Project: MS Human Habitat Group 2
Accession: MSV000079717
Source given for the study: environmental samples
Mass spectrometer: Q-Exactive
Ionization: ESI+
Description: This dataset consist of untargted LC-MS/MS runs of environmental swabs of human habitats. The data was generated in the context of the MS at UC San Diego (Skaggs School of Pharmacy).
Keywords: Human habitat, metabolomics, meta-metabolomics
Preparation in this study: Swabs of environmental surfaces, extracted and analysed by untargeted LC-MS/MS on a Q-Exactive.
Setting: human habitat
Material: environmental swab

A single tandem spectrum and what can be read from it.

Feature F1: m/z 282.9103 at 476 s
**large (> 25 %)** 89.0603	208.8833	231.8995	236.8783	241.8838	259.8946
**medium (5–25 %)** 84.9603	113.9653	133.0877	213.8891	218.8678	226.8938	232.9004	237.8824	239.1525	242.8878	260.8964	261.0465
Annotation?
Reads as inorganic or metal-containing ion.
